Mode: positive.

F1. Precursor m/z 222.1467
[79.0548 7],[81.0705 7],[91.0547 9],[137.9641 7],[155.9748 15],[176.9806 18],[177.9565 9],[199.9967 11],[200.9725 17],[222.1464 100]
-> The ion is C11H21NNaO2+. This ion alone may not settle the call. Observed at 2.4 min.

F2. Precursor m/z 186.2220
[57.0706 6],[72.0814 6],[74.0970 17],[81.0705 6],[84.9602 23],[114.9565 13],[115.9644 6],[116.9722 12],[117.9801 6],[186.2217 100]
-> Ion formula probably C12H28N+. Observed at 2.4 min.

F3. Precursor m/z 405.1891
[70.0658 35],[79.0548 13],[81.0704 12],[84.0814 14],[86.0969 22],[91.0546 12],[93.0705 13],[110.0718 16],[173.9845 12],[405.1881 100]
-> By mass alone: 110.0718 C5H8N3+, 93.0705 C7H9+, 91.0546 C7H7+, 86.0969 C5H12N+, 84.0814 C5H10N+, 81.0704 C6H9+, 79.0548 C6H7+, 70.0658 C4H8N+. Formula: undetermined. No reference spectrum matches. Observed at 2.4 min.

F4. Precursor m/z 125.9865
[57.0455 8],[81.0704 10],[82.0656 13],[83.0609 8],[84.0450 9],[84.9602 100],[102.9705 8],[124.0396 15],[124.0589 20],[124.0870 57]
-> Formula: undetermined. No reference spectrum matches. Observed at 2.5 min.

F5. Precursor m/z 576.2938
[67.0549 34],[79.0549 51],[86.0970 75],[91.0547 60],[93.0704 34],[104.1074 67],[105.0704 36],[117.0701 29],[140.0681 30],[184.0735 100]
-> Tentative formulas, best first: C27H47NO10P+, score 0.53; C32H43NNaO7+, score 0.13. Top candidate: [M+H]+ of C27H46NO10P. Under C27H47NO10P+: main product ions: 184.0735 C5H15NO4P+, 117.0701 C9H9+, 105.0704 C8H9+, 104.1074 C5H14NO+, 93.0704 C7H9+, 91.0547 C7H7+, 86.0970 C5H12N+, 79.0549 C6H7+, 67.0549 C5H7+. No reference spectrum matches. Observed at 2.5 min.

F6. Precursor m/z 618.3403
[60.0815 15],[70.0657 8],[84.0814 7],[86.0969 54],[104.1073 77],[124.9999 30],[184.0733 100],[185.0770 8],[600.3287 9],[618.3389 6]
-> Ion C30H53NO10P+, likely [M+H]+ of C30H52NO10P; structure open. Observed at 2.5 min.
Peak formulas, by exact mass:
  60.0815: C3H10N+
  70.0657: C4H8N+
  84.0814: C5H10N+
  86.0969: C5H12N+
  104.1073: C5H14NO+
  124.9999: C2H6O4P+
  184.0733: C5H15NO4P+
  618.3389: C30H53NO10P+ (precursor)

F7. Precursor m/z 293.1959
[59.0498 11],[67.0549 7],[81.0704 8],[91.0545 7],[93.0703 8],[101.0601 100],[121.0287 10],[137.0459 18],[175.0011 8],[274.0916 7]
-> Ion C14H29O6+, likely [M+H]+ of C14H28O6; structure open. Observed at 2.5 min.
Peak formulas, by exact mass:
  59.0498: C3H7O+
  67.0549: C5H7+
  81.0704: C6H9+
  91.0545: C7H7+
  93.0703: C7H9+
  101.0601: C5H9O2+
  121.0287: C7H5O2+

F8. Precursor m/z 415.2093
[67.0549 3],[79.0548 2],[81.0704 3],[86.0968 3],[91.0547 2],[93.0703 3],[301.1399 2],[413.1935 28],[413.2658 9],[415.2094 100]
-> By mass alone: 93.0703 C7H9+, 91.0547 C7H7+, 86.0968 C5H12N+, 81.0704 C6H9+, 79.0548 C6H7+, 67.0549 C5H7+. Formula: undetermined. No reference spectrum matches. Observed at 2.5 min.

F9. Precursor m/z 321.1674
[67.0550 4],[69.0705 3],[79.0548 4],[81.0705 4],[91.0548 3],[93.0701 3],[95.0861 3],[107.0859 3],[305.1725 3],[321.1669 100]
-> By mass alone: 107.0859 C8H11+, 95.0861 C7H11+, 93.0701 C7H9+, 91.0548 C7H7+, 81.0705 C6H9+, 79.0548 C6H7+, 69.0705 C5H9+, 67.0550 C5H7+. Formula: undetermined. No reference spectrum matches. Observed at 2.5 min.

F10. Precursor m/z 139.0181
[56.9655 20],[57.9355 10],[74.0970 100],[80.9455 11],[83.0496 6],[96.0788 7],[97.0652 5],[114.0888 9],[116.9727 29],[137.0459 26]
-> Formula: undetermined. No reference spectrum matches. Observed at 2.5 min.

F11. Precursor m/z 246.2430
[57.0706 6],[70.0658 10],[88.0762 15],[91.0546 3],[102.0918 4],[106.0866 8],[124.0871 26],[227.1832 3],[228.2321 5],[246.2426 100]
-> The ion is C14H32NO2+. Observed at 2.5 min.
Peak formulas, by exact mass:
  57.0706: C4H9+
  228.2321: C14H30NO+
  246.2426: C14H32NO2+ (precursor)

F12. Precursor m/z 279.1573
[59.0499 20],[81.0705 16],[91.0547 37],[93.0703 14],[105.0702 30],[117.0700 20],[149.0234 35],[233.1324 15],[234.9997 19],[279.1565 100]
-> By mass alone: 117.0700 C9H9+, 93.0703 C7H9+, 81.0705 C6H9+, 59.0499 C3H7O+. Formula: undetermined. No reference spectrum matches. Observed at 2.5 min.

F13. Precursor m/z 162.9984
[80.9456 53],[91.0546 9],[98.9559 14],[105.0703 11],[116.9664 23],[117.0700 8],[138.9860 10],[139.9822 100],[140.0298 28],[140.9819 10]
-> Reads as inorganic or metal-containing ion. This scan alone may not settle the call. Observed at 2.5 min.

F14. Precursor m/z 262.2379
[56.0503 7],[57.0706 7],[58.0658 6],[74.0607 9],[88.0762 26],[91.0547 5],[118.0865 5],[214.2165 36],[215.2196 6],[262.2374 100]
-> Tentatively N,N-bis(2-hydroxyethyl)decan-1-amine oxide, CCCCCCCCCC[N+]([O-])(CCO)CCO or a related isomer (C14H31NO3, [M+H]+). This scan alone may not settle the call. Observed at 2.5 min.
Ranked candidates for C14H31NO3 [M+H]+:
  N,N-bis(2-hydroxyethyl)decan-1-amine oxide, CCCCCCCCCC[N+]([O-])(CCO)CCO: 59%
  something else: 41%
Peak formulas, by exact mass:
  56.0503: C3H6N+
  57.0706: C4H9+
  58.0658: C3H8N+
  74.0607: C3H8NO+
  88.0762: C4H10NO+
  91.0547: C7H7+
  118.0865: C5H12NO2+
  214.2165: C13H28NO+
  262.2374: C14H32NO3+ (precursor)

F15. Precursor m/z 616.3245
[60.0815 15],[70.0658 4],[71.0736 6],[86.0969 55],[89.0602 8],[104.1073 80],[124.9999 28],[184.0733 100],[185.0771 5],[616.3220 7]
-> Tentatively the lipid LPC 22:6;O3 (C30H50NO10P, [M+H]+). Observed at 2.5 min.
Peak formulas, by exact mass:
  60.0815: C3H10N+
  70.0658: C4H8N+
  86.0969: C5H12N+
  89.0602: C4H9O2+
  104.1073: C5H14NO+
  124.9999: C2H6O4P+
  184.0733: C5H15NO4P+
  616.3220: C30H51NO10P+ (precursor)

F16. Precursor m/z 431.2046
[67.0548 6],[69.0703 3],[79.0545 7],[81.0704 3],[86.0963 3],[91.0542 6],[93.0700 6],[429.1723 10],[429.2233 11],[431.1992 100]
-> By mass alone: 93.0700 C7H9+, 91.0542 C7H7+, 86.0963 C5H12N+, 81.0704 C6H9+, 79.0545 C6H7+, 69.0703 C5H9+, 67.0548 C5H7+. Formula: undetermined. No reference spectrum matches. Observed at 2.5 min.

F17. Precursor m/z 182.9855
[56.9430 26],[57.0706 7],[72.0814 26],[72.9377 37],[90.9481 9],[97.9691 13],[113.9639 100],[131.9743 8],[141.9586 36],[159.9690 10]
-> Reads as inorganic or metal-containing ion. Observed at 2.5 min.

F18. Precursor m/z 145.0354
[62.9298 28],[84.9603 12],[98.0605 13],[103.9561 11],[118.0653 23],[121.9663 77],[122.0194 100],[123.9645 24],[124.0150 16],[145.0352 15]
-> Formula: undetermined. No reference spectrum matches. Observed at 2.5 min.

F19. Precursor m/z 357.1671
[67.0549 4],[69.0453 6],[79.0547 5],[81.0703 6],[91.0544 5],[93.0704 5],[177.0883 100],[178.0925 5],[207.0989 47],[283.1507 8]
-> Ion formula probably C19H26NaO5+. Observed at 2.5 min.
Peak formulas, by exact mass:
  67.0549: C5H7+
  79.0547: C6H7+
  81.0703: C6H9+
  91.0544: C7H7+
  93.0704: C7H9+
  177.0883: C9H14NaO2+
  207.0989: C10H16NaO3+

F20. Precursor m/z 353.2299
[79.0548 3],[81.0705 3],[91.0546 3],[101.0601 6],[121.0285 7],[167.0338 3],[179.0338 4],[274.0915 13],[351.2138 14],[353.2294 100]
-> Ion formula probably C18H34NaO5+. This scan alone may not settle the call. Observed at 2.5 min.

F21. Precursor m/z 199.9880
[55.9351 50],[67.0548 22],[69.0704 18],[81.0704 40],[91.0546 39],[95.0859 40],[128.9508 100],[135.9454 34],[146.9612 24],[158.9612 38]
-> Reads as iron adduct ion (FeC5H8N2O3+). Observed at 2.6 min.

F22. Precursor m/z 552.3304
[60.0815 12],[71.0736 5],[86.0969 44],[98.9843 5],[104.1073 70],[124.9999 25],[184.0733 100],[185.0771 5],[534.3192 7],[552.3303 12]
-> Tentatively the lipid LPC 18:2;O2 (C26H50NO9P, [M+H]+). Observed at 2.6 min.
Peak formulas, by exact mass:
  60.0815: C3H10N+
  86.0969: C5H12N+
  98.9843: H4O4P+
  104.1073: C5H14NO+
  124.9999: C2H6O4P+
  184.0733: C5H15NO4P+
  534.3192: C26H49NO8P+
  552.3303: C26H51NO9P+ (precursor)

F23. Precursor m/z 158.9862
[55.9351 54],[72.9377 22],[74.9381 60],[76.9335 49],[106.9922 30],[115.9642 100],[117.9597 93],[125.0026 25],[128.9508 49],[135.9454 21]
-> Reads as inorganic or metal-containing ion. Observed at 2.6 min.

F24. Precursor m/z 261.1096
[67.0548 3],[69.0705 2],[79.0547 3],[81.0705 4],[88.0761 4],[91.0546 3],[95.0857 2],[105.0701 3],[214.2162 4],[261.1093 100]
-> By mass alone: 105.0701 C8H9+, 95.0857 C7H11+, 91.0546 C7H7+, 88.0761 C4H10NO+, 81.0705 C6H9+, 79.0547 C6H7+, 69.0705 C5H9+, 67.0548 C5H7+. Formula: undetermined. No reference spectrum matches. Observed at 2.6 min.

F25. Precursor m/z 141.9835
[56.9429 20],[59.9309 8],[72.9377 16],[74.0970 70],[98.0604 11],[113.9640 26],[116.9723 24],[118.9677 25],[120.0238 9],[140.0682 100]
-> Reads as inorganic or metal-containing ion. This scan alone may not settle the call. Observed at 2.6 min.

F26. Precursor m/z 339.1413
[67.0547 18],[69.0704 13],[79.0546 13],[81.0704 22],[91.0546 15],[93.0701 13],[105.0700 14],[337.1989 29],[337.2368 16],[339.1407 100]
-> By mass alone: 105.0700 C8H9+, 93.0701 C7H9+, 91.0546 C7H7+, 81.0704 C6H9+, 79.0546 C6H7+, 69.0704 C5H9+, 67.0547 C5H7+. Formula: undetermined. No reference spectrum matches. Observed at 2.6 min.

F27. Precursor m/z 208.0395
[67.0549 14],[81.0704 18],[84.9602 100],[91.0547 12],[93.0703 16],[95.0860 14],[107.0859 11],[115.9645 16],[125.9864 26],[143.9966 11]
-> By mass alone: 67.0549 C5H7+. Formula: undetermined. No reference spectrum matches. Observed at 2.6 min.

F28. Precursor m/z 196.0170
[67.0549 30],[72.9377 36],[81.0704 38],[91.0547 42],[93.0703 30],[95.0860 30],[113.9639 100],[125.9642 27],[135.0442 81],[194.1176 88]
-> By mass alone: 91.0547 C7H7+. Formula: undetermined. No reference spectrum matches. Observed at 2.6 min.

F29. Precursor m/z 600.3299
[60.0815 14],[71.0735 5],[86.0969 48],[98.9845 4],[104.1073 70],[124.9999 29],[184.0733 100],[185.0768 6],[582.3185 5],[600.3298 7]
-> Ion C30H51NO9P+, likely [M+H]+ of C30H50NO9P; structure open. Likely class: Glycerophospholipids. Observed at 2.6 min.
Peak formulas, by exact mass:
  60.0815: C3H10N+
  86.0969: C5H12N+
  98.9845: H4O4P+
  104.1073: C5H14NO+
  124.9999: C2H6O4P+
  184.0733: C5H15NO4P+
  600.3298: C30H51NO9P+ (precursor)

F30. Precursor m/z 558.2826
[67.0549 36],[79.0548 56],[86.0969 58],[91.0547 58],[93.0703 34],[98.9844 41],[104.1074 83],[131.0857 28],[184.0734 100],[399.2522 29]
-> Tentative formulas, best first: C27H45NO9P+, score 0.76. Top candidate: [M+H]+ of C27H44NO9P. Under C27H45NO9P+: fragments: 399.2522 C18H40O7P+, 184.0734 C5H15NO4P+, 131.0857 C10H11+, 104.1074 C5H14NO+, 98.9844 H4O4P+, 93.0703 C7H9+, 91.0547 C7H7+, 86.0969 C5H12N+, 79.0548 C6H7+, 67.0549 C5H7+. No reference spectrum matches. Observed at 2.6 min.

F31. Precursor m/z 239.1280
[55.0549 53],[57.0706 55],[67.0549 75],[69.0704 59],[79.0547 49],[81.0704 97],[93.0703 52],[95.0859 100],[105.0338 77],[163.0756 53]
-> Ion C13H19O4+, likely [M+H]+ of C13H18O4; structure open. Observed at 2.6 min.
Peak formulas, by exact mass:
  55.0549: C4H7+
  57.0706: C4H9+
  67.0549: C5H7+
  69.0704: C5H9+
  79.0547: C6H7+
  81.0704: C6H9+
  93.0703: C7H9+
  95.0859: C7H11+
  105.0338: C7H5O+
  163.0756: C10H11O2+

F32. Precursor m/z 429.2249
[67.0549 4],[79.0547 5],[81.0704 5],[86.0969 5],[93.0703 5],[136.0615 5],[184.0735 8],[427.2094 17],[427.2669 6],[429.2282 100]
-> By mass alone: 93.0703 C7H9+, 86.0969 C5H12N+, 81.0704 C6H9+, 79.0547 C6H7+, 67.0549 C5H7+. Formula: undetermined. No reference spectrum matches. Observed at 2.6 min.

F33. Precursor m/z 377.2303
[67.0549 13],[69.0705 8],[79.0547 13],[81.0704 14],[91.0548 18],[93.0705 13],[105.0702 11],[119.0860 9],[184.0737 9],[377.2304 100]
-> By mass alone: 119.0860 C9H11+, 105.0702 C8H9+, 93.0705 C7H9+, 91.0548 C7H7+, 81.0704 C6H9+, 79.0547 C6H7+, 69.0705 C5H9+, 67.0549 C5H7+. Formula: undetermined. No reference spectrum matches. Observed at 2.6 min.

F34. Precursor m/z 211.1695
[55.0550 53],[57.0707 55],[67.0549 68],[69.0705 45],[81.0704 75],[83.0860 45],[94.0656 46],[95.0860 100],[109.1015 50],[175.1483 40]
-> Likely the lipid FA 13:1;O (C13H24O3, [M+H-H2O]+). Observed at 2.6 min.
Peak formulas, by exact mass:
  55.0550: C4H7+
  57.0707: C4H9+
  67.0549: C5H7+
  69.0705: C5H9+
  81.0704: C6H9+
  83.0860: C6H11+
  95.0860: C7H11+
  109.1015: C8H13+
  175.1483: C13H19+

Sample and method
Source: Mus musculus
Instrument: Q Exactive
Study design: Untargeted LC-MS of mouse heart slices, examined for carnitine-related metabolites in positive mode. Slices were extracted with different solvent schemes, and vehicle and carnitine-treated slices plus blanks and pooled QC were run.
Extract: methanol-water (1:1)
Method: C8 column, positive mode, Q Exactive
Material: heart slices
Latitude and longitude as deposited: 35.19 N, 97.44 W
Title: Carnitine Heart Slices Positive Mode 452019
